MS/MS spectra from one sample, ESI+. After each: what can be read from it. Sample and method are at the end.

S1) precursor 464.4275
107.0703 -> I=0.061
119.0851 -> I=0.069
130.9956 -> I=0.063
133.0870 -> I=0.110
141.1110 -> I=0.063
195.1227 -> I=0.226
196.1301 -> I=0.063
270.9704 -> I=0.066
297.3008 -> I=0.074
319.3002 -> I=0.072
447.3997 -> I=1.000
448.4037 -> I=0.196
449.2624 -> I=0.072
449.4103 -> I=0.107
[M+NH4]+ of C26H54O5; a weak lead is 2-[2-[2-(2-octadecoxyethoxy)ethoxy]ethoxy]ethanol, CCCCCCCCCCCCCCCCCCOCCOCCOCCOCCO or something close to it. Confidence 0.60. It comes off at 8.6 min.
Ranked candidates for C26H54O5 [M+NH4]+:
- 2-[2-[2-(2-octadecoxyethoxy)ethoxy]ethoxy]ethanol, CCCCCCCCCCCCCCCCCCOCCOCCOCCOCCO 0.60
- other 0.40
Peak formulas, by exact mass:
- 107.0703 C4H11O3+
- 119.0851 C9H11+
- 195.1227 C8H19O5+
- 447.3997 C26H55O5+ (NH3 lost)

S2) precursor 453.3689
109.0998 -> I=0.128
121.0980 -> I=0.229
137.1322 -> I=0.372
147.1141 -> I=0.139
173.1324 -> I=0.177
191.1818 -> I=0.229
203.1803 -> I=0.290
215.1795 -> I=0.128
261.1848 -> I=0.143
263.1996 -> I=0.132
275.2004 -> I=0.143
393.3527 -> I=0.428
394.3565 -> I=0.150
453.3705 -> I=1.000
Best ion formula, uncertain: C31H49O2+. A better scan would help confirm this. It comes off at 9.1 min.

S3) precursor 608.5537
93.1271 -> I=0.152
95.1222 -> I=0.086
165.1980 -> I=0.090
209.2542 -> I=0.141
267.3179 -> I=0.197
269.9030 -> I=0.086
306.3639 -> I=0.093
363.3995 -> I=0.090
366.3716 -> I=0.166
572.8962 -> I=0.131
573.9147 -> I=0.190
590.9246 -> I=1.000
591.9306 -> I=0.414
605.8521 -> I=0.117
Best ion formula, uncertain: C38H74NO4+. A better scan would help confirm this. Some main peaks are unassigned, so the spectrum may be mixed. It comes off at 9.6 min.

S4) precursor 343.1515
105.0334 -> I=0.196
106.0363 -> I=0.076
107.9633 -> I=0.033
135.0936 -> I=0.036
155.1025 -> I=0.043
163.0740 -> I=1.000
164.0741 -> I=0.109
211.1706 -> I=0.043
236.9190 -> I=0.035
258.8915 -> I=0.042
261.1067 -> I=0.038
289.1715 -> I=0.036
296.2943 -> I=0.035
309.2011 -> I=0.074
[M+H]+ of C20H22O5; best candidate, uncertain: Di(propylene glycol) dibenzoate, CC(COCC(C)OC(=O)c1ccccc1)OC(=O)c1ccccc1. A better scan would help confirm this. Confidence 0.61. It comes off at 9.2 min.
Ranked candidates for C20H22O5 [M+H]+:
- Di(propylene glycol) dibenzoate, CC(COCC(C)OC(=O)c1ccccc1)OC(=O)c1ccccc1 0.61
- 2-(2-benzoyloxypropoxy)propyl benzoate, CC(COC(=O)c1ccccc1)OCC(C)OC(=O)c1ccccc1 0.08
- 3-(3-benzoyloxypropoxy)propyl benzoate, O=C(OCCCOCCCOC(=O)c1ccccc1)c1ccccc1 0.08
- other 0.23
Peak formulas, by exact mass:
- 105.0334 C7H5O+
- 163.0740 C10H11O2+

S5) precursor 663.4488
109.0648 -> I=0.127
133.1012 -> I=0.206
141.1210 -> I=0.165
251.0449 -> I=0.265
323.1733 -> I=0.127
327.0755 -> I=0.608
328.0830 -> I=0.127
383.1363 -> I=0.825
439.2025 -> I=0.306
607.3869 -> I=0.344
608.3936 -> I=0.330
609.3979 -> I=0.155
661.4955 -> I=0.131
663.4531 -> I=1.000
Best ion formula, uncertain: C42H64O4P+. A better scan would help confirm this. Confidence 0.84. It comes off at 8.9 min.
Peak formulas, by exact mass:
- 109.0648 C7H9O+
- 133.1012 C10H13+
- 323.1733 C18H28O3P+
- 383.1363 C22H24O4P+
- 439.2025 C26H32O4P+
- 607.3869 C38H56O4P+ (C4H8 lost)
- 663.4531 C42H64O4P+ (precursor)

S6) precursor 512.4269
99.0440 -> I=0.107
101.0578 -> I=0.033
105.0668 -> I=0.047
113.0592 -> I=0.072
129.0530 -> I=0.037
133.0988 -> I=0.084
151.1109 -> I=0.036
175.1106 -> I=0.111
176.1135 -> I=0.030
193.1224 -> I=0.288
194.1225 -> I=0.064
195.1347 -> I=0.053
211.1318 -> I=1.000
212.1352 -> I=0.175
Best ion formula, uncertain: C30H58NO5+. Confidence 0.57. It comes off at 8.9 min.
Peak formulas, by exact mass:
- 99.0440 C5H7O2+
- 113.0592 C6H9O2+
- 133.0988 C10H13+
- 175.1106 C12H15O+
- 193.1224 C12H17O2+
- 195.1347 C12H19O2+
- 211.1318 C12H19O3+

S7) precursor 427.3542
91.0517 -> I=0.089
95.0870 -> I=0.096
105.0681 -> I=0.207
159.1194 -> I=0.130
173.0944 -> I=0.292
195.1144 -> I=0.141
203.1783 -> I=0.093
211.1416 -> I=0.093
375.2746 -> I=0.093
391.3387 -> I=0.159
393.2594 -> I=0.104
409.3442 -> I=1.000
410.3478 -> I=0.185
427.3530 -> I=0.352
Best ion formula, uncertain: C29H47O2+. Confidence 0.53. It comes off at 8.8 min.
Peak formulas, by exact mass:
- 95.0870 C7H11+
- 105.0681 C8H9+
- 173.0944 C12H13O+
- 195.1144 C15H15+
- 203.1783 C15H23+
- 409.3442 C29H45O+ (H2O lost)
- 427.3530 C29H47O2+ (precursor)

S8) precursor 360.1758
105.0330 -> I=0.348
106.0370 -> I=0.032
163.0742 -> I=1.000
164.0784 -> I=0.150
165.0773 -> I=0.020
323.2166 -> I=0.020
Likely Di(propylene glycol) dibenzoate, CC(COCC(C)OC(=O)c1ccccc1)OC(=O)c1ccccc1 or a close isomer (C20H22O5, [M+NH4]+). Likely class: Benzene and substituted derivatives. Confidence 0.83. It comes off at 8.8 min.
Ranked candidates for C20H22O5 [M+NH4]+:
- Di(propylene glycol) dibenzoate, CC(COCC(C)OC(=O)c1ccccc1)OC(=O)c1ccccc1 0.34
- 2-(2-benzoyloxypropoxy)propyl benzoate, CC(COC(=O)c1ccccc1)OCC(C)OC(=O)c1ccccc1 0.14
- 2-(1-benzoyloxypropan-2-yloxy)propyl benzoate, CC(COC(=O)c1ccccc1)OC(C)COC(=O)c1ccccc1 0.06
- 3-(3-benzoyloxypropoxy)propyl benzoate, O=C(OCCCOCCCOC(=O)c1ccccc1)c1ccccc1 0.04
- other 0.42
Peak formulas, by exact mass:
- 105.0330 C7H5O+
- 163.0742 C10H11O2+

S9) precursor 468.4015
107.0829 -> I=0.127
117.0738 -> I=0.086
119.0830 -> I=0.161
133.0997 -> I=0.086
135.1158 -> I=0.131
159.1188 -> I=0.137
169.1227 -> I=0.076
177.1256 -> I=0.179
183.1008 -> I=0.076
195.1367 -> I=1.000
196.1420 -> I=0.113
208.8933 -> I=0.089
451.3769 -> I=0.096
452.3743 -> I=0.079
Best ion formula, uncertain: C28H54NO4+. Confidence 0.53. It comes off at 9.0 min.
Peak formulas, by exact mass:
- 133.0997 C10H13+
- 135.1158 C10H15+
- 169.1227 C10H17O2+
- 177.1256 C12H17O+
- 183.1008 C10H15O3+
- 195.1367 C12H19O2+
- 451.3769 C28H51O4+ (NH3 lost)
- 452.3743 C27H50NO4+ (CH4 lost)

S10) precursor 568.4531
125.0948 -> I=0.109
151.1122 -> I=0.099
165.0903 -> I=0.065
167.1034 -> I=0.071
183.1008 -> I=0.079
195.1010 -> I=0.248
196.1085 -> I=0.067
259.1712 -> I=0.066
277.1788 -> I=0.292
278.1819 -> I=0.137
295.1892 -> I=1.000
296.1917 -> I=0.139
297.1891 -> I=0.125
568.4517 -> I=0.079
Ion C33H62NO6+, likely [M+NH4]+ of C33H58O6; structure open. A better scan would help confirm this. Confidence 0.88. It comes off at 8.8 min.
Peak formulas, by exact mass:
- 125.0948 C8H13O+
- 151.1122 C10H15O+
- 165.0903 C10H13O2+
- 183.1008 C10H15O3+
- 195.1010 C11H15O3+
- 277.1788 C17H25O3+
- 295.1892 C17H27O4+
- 568.4517 C33H62NO6+ (precursor)

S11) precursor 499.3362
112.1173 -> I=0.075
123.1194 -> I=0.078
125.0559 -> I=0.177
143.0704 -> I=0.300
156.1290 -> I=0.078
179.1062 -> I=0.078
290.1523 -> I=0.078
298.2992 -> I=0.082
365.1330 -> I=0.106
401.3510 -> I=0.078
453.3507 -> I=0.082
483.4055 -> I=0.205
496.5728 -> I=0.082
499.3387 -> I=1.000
Best ion formula, uncertain: C29H48NaO5+. Another ion of the same compound would help confirm this. It comes off at 9.3 min.

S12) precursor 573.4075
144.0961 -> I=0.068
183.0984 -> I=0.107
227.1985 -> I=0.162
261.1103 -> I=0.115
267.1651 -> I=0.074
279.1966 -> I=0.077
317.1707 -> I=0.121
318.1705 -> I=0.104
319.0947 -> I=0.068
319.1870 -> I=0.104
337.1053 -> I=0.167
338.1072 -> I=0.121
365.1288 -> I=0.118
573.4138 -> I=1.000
Best ion formula, uncertain: C33H58NaO6+. Another ion of the same compound would help confirm this. It comes off at 8.9 min.

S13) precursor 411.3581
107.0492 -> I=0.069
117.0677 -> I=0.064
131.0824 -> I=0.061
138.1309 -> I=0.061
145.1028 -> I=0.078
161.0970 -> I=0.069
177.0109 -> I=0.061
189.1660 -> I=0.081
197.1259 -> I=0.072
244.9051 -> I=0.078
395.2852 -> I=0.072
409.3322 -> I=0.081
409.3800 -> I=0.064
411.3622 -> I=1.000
Best ion formula, uncertain: C29H47O+. May be an in-source fragment. It comes off at 9.4 min.

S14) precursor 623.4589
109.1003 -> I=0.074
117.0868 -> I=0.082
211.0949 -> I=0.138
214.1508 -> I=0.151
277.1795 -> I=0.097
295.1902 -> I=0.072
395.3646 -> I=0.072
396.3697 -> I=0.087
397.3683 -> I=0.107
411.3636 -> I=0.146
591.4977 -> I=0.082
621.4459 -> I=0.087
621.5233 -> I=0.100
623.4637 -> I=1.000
Best ion formula, uncertain: C38H64NaO5+. Another ion of the same compound would help confirm this. It comes off at 9.5 min.

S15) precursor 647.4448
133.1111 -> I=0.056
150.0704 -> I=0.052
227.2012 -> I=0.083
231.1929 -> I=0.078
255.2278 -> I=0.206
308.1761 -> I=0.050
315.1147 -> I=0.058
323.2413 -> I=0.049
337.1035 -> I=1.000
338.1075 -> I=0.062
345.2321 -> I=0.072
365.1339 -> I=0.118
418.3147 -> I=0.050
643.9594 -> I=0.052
Best ion formula, uncertain: C36H64NaO8+. Another ion of the same compound would help confirm this. It comes off at 9.8 min.

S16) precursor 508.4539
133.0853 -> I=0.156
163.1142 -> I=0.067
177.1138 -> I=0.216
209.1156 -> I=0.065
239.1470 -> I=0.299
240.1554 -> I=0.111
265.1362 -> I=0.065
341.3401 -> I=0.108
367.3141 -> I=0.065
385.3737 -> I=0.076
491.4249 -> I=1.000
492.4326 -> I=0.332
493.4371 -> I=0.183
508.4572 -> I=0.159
Ion C28H62NO6+, likely [M+NH4]+ of C28H58O6; structure open. Likely class: Organooxygen compounds. A better scan would help confirm this. Confidence 0.89. It comes off at 8.6 min.
Ranked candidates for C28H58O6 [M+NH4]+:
- 2-[2-[2-[2-(2-octadecoxyethoxy)ethoxy]ethoxy]ethoxy]ethanol, CCCCCCCCCCCCCCCCCCOCCOCCOCCOCCOCCO 0.36
- other 0.64
Peak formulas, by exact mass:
- 239.1470 C10H23O6+
- 491.4249 C28H59O6+ (NH3 lost)
- 508.4572 C28H62NO6+ (precursor)

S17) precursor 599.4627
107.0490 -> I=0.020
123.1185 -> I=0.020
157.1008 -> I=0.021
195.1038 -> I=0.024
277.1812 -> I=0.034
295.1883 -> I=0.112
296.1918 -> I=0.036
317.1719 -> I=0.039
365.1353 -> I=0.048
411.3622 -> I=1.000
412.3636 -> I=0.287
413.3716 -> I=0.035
Best ion formula, uncertain: C38H63O5+. A better scan would help confirm this. Confidence 0.63. It comes off at 9.4 min.
Peak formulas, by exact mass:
- 295.1883 C17H27O4+
- 411.3622 C29H47O+

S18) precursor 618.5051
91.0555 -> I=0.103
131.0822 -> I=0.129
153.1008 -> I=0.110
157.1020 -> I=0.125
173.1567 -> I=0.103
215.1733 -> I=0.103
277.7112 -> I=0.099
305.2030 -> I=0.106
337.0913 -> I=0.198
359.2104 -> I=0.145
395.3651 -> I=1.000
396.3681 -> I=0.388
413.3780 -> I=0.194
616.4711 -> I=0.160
Best ion formula, uncertain: C38H68NO5+. A better scan would help confirm this. It comes off at 9.5 min.

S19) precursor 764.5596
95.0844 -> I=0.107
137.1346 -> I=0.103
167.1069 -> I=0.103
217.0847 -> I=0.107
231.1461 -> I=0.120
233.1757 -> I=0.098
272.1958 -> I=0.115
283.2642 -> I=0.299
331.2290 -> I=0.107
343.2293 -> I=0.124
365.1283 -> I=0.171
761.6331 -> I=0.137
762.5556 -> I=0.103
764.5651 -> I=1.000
Best ion formula, uncertain: C42H79NNaO9+. Another ion of the same compound would help confirm this. Confidence 0.51. It comes off at 9.2 min.
Peak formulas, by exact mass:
- 167.1069 C10H15O2+
- 272.1958 C16H27NNaO+
- 283.2642 C18H35O2+
- 764.5651 C42H79NNaO9+ (precursor)

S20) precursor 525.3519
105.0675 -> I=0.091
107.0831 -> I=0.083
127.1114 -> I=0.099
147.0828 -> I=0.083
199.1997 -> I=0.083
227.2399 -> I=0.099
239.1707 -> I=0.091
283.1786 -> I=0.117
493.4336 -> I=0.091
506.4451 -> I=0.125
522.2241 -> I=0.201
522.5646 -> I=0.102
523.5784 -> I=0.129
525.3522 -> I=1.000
Best ion formula, uncertain: C31H50NaO5+. Another ion of the same compound would help confirm this. It comes off at 9.4 min.

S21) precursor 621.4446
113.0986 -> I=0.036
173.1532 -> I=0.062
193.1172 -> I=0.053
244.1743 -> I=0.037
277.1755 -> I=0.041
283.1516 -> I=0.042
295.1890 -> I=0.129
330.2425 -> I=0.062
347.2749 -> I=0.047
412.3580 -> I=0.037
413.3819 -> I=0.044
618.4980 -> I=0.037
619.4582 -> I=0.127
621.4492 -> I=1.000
Best ion formula, uncertain: C38H62NaO5+. Another ion of the same compound would help confirm this. It comes off at 9.4 min.

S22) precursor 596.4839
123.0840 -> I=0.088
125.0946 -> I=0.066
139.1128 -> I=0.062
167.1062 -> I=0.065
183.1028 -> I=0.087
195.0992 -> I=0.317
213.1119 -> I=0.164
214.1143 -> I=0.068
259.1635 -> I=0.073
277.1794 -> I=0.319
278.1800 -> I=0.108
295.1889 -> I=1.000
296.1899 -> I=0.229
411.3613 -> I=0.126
Ion C35H66NO6+, likely [M+NH4]+ of C35H62O6; structure open. A better scan would help confirm this. Confidence 0.84. It comes off at 9.3 min.
Peak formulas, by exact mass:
- 125.0946 C8H13O+
- 139.1128 C9H15O+
- 167.1062 C10H15O2+
- 195.0992 C11H15O3+
- 213.1119 C11H17O4+
- 277.1794 C17H25O3+
- 295.1889 C17H27O4+

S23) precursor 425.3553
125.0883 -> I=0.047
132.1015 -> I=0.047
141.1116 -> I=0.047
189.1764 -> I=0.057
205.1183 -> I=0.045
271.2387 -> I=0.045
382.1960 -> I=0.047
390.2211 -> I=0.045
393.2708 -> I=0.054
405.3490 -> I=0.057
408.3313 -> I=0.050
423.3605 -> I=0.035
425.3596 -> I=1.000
Best ion formula, uncertain: C24H50NaO4+. Another ion of the same compound would help confirm this. It comes off at 8.7 min.

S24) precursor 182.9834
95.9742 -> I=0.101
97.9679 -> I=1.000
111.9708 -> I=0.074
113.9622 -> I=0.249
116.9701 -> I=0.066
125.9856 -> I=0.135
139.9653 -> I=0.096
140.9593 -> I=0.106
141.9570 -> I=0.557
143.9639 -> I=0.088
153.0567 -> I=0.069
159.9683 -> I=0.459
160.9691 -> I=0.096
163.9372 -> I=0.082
Likely inorganic or metal-containing ion. A better scan would help confirm this. Confidence 0.74. It comes off at 10.0 min.

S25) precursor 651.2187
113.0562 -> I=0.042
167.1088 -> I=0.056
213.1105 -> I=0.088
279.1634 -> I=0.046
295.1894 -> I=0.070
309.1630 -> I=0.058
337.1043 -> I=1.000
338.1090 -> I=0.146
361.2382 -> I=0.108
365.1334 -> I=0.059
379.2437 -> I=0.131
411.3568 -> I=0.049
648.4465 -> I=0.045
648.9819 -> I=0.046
Ion formula C36H36NaO10+; adduct and structure open. A better scan would help confirm this. Confidence 0.95. It comes off at 9.5 min.
Peak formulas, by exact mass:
- 113.0562 C4H10NaO2+
- 379.2437 C29H31+

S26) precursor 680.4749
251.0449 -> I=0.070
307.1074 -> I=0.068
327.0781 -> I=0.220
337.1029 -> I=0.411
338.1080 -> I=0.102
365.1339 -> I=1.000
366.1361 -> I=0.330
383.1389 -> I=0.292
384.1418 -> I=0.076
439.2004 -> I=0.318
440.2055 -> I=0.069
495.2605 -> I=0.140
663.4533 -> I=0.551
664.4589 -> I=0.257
Best ion formula, uncertain: C42H67NO4P+. A better scan would help confirm this. It comes off at 8.9 min.

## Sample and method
Organism: Homo sapiens
Mass spectrometer: maXis
Material: skin swab
Dataset: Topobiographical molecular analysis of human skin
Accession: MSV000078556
